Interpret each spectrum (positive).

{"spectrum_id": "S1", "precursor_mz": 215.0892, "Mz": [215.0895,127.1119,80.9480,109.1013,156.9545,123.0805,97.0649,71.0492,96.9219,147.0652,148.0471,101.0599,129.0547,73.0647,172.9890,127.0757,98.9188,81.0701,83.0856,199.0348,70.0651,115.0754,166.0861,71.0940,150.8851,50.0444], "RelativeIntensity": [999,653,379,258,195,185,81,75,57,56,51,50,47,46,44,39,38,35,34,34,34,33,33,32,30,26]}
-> Tentative composition C8H16NaO5+. This spectrum alone may not be enough to confirm it. (p = 0.74). It comes off at 229 s.
Annotated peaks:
m/z 215.0895 C8H16NaO5+ (precursor)
m/z 147.0652 C6H11O4+ (loss of C2H5NaO)
m/z 129.0547 C6H9O3+ (loss of C2H7NaO2)
m/z 127.0757 C7H11O2+ (loss of CH5NaO3)
m/z 123.0805 C8H11O+ (loss of H5NaO4)
m/z 115.0754 C6H11O2+ (loss of C2H5NaO3)
m/z 101.0599 C5H9O2+ (loss of C3H7NaO3)
m/z 97.0649 C6H9O+ (loss of C2H7NaO4)
m/z 83.0856 C6H11+ (loss of C2H5NaO5)
m/z 81.0701 C6H9+ (loss of C2H7NaO5)
m/z 73.0647 C4H9O+ (loss of C4H7NaO4)
m/z 71.0492 C4H7O+ (loss of C4H9NaO4)

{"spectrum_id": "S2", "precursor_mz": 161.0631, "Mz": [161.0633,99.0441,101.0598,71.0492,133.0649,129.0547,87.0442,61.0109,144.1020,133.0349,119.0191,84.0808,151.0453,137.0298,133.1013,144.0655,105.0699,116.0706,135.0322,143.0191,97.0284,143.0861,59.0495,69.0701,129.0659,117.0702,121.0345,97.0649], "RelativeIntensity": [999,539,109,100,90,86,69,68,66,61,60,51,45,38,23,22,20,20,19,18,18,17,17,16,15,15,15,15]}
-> Tentative composition C7H13O2S+. This spectrum alone may not be enough to confirm it. (p = 0.70). It comes off at 230 s.
Annotated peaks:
m/z 161.0633 C7H13O2S+ (precursor)
m/z 101.0598 C5H9O2+ (loss of C2H4S)
m/z 99.0441 C5H7O2+ (loss of C2H6S)
m/z 87.0442 C4H7O2+ (loss of C3H6S)
m/z 71.0492 C4H7O+ (loss of C3H6OS)
m/z 61.0109 C2H5S+ (loss of C5H8O2)

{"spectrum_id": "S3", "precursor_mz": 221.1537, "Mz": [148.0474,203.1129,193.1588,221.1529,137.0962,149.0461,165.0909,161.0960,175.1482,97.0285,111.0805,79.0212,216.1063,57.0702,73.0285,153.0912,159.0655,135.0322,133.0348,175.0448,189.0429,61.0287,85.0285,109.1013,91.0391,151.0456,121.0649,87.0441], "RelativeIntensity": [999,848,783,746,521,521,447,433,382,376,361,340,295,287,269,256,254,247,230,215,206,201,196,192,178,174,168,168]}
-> Likely formula C14H20O2 ([M+H]+, ion C14H21O2+). It comes off at 230 s.

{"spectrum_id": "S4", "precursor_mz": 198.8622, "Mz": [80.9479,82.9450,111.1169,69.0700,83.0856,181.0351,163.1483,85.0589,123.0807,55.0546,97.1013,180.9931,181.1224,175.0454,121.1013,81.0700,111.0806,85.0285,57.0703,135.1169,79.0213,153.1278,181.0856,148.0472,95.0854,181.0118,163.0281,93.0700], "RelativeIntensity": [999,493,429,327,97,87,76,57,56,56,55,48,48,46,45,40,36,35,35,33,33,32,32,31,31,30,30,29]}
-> Unknown. It comes off at 231 s.

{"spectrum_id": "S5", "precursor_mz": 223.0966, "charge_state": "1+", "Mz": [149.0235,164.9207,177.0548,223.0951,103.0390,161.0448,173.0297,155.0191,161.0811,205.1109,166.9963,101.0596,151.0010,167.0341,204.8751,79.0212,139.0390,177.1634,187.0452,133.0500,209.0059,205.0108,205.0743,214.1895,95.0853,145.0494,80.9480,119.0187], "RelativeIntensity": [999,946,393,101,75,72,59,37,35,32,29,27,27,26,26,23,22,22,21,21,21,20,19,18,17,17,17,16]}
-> [M+H]+ of C12H14O4, probably Diethyl phthalate, CCOC(=O)c1ccccc1C(=O)OCC. (p = 0.79). It comes off at 231 s.
Structure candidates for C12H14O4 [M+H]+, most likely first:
Diethyl phthalate, CCOC(=O)c1ccccc1C(=O)OCC (0.79)
other (0.21)
Annotated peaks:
m/z 223.0951 C12H15O4+ (precursor)
m/z 177.0548 C10H9O3+ (loss of C2H6O)
m/z 149.0235 C8H5O3+ (loss of C4H10O)
m/z 103.0390 C4H7O3+ (loss of C8H8O)

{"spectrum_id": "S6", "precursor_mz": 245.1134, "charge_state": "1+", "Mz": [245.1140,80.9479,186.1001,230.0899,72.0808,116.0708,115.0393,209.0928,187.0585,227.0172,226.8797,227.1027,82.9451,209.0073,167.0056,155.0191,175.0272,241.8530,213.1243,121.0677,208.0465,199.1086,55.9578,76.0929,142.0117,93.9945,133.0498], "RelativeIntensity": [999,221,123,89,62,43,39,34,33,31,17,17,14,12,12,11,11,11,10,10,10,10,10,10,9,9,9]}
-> Composition C10H17N2O5+; not identified further. Likely class: Carboxylic acids and derivatives. (p = 0.99). It comes off at 232 s.
Annotated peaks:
m/z 245.1140 C10H17N2O5+ (precursor)
m/z 230.0899 C9H14N2O5+•
m/z 227.1027 C10H15N2O4+ (loss of H2O)
m/z 209.0928 C10H13N2O3+ (loss of 2 H2O)
m/z 199.1086 C9H15N2O3+ (loss of CH2O2)
m/z 133.0498 C5H9O4+ (loss of C5H8N2O)
m/z 116.0708 C5H10NO2+ (loss of C5H7NO3)
m/z 115.0393 C5H7O3+ (loss of C5H10N2O2)
m/z 72.0808 C4H10N+ (loss of C6H7NO5)

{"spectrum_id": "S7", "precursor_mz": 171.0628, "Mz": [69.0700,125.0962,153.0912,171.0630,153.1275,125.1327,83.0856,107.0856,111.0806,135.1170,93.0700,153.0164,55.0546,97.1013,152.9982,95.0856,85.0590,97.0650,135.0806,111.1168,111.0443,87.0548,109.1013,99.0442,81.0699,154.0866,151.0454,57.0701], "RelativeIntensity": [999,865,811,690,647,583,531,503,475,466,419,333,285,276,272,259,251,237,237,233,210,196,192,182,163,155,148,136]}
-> Likely formula C6H12O4 ([M+Na]+, ion C6H12NaO4+). Much of the strong signal is not assigned to this ion. It comes off at 232 s.

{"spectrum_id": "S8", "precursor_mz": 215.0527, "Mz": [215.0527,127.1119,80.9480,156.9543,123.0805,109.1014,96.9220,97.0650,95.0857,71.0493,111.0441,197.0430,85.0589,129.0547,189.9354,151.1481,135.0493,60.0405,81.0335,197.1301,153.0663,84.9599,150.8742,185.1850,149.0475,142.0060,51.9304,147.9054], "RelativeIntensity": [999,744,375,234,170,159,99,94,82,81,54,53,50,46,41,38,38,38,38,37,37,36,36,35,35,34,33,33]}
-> Tentative composition C7H12NaO6+. It comes off at 233 s.

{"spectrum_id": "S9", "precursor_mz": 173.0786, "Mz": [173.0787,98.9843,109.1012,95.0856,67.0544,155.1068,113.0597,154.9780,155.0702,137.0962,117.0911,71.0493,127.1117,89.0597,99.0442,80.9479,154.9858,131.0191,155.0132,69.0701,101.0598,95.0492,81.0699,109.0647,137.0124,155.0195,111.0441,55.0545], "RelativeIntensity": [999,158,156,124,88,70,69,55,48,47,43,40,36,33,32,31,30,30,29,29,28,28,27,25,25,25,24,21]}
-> Tentative composition C6H14NaO4+. It comes off at 233 s.

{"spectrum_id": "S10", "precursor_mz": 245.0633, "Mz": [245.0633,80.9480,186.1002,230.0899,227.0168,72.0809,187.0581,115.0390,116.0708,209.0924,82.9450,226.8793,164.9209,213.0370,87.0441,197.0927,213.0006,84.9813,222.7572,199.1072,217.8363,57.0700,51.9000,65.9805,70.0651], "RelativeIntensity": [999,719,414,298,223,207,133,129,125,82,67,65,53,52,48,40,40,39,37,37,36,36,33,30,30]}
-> Low-mass fragments fit 115.0390 C5H7O3+, 87.0441 C4H7O2+. It comes off at 234 s.

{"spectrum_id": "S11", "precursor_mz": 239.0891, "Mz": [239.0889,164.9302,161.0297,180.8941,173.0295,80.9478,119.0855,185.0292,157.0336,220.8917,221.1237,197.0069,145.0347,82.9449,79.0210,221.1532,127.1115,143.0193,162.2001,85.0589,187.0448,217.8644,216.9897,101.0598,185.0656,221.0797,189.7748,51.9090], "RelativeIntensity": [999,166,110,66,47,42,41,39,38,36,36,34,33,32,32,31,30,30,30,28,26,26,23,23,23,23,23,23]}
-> Tentative composition C10H16NaO5+. This ion alone may not settle the call. It comes off at 234 s.

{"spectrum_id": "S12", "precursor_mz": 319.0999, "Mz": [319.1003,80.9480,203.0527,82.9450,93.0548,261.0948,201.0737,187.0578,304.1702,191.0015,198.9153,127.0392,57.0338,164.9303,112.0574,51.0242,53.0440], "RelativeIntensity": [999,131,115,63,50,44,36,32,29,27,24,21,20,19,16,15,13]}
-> Tentative composition C11H20NaO9+. It comes off at 235 s.

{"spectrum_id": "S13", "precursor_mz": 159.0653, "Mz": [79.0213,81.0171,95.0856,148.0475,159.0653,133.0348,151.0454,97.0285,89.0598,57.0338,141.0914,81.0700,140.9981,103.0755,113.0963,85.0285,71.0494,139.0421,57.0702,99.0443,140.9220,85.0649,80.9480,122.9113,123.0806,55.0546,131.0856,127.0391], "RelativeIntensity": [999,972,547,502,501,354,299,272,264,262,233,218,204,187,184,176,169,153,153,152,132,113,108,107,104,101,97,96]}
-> Likely formula C7H10O4 ([M+H]+, ion C7H11O4+). It comes off at 236 s.

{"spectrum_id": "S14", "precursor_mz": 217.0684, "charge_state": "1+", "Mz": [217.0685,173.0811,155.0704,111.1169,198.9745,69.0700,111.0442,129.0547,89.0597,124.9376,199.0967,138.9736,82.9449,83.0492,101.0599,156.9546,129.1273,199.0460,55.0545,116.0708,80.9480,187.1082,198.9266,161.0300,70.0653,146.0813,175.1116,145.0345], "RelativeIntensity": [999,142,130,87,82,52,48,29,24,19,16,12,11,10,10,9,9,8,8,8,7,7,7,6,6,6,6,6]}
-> Tentative composition C7H14NaO6+. This spectrum alone may not be enough to confirm it. It comes off at 238 s.

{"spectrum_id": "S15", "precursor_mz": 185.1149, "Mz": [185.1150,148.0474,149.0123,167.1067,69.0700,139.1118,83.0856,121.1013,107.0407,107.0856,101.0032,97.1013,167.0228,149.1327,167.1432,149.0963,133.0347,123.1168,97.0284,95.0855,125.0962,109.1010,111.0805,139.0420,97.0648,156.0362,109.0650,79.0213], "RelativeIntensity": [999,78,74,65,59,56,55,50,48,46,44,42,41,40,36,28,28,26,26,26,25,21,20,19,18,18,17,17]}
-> Composition C8H18NaO3+; not identified further. It comes off at 238 s.

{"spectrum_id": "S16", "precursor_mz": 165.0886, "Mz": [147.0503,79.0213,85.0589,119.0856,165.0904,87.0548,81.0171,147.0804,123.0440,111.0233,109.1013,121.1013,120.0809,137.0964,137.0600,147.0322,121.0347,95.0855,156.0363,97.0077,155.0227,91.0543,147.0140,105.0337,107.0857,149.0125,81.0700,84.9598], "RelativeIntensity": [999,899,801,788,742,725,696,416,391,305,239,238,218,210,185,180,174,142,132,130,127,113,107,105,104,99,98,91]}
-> Low-mass fragments fit 120.0809 C8H10N+, 109.1013 C8H13+, 95.0855 C7H11+, 91.0543 C7H7+, 81.0700 C6H9+. Possible markers: 120.0809 (phenylalanine immonium). It comes off at 240 s.

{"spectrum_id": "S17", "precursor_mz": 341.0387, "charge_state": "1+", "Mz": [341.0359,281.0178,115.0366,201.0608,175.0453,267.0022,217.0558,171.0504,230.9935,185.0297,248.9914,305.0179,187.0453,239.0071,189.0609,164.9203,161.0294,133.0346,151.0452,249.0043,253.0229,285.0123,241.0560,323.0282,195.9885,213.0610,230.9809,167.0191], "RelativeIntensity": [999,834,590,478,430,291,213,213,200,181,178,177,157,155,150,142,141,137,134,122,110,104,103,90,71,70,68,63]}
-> Mass differences fit H2O to 323.0282, 2 H2O to 305.0179, C2H4O2 to 281.0178. It comes off at 241 s.

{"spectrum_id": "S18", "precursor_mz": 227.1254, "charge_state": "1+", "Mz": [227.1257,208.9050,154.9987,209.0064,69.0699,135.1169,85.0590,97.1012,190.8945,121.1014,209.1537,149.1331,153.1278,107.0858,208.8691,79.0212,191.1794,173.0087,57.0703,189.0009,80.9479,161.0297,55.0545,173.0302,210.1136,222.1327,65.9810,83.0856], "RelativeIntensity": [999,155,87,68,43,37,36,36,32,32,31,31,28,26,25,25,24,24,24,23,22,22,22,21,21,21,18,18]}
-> Tentative composition C10H20NaO4+. It comes off at 241 s.

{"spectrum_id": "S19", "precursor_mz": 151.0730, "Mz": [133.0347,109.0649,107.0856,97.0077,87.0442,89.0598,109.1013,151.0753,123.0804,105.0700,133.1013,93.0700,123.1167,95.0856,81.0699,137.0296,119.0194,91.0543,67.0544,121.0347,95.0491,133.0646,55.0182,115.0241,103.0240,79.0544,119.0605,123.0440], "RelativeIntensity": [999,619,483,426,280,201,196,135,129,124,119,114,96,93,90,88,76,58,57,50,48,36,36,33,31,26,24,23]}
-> Composition C9H11O2+; not identified further. It comes off at 241 s.

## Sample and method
Listed for the study as a whole: Synechococcus, environmental samples
MS platform: Q Exactive HF
Study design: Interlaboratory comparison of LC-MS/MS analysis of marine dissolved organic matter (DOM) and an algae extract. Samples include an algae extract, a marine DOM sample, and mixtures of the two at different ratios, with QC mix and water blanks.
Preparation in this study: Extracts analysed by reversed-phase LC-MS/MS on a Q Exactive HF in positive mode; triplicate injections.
Method: positive mode LC-MS/MS, Q Exactive HF
Study: DOM Interlab-LCMS 2021 - Lab24
Accession: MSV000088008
